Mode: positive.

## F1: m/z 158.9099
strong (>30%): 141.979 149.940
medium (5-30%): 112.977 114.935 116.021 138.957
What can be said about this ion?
Reads as inorganic or metal-containing ion. Estimated probability 0.65. RT = 18.7 min

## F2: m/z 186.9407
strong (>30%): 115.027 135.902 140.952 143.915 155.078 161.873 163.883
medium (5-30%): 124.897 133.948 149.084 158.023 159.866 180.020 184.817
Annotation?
Reads as inorganic or metal-containing ion. Estimated probability 0.65. RT = 18.9 min

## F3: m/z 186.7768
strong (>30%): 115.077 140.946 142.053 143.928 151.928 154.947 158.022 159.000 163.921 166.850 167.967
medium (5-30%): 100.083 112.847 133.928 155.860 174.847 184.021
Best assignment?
Reads as inorganic or metal-containing ion. Estimated probability 0.65. RT = 19.4 min

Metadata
Source: Fungi
Acquired on: amaZon X
Preparation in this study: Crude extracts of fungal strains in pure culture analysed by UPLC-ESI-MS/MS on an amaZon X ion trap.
Study design: Crude extracts of many fungal strains isolated from plant root endosphere were profiled by UPLC-ESI-MS/MS for chemotaxonomy. Each run is a different strain in pure culture.
Sample: method: UPLC-ESI-MS/MS, amaZon X; material: crude extract of pure fungal culture; setting: root endosphere isolate
Study: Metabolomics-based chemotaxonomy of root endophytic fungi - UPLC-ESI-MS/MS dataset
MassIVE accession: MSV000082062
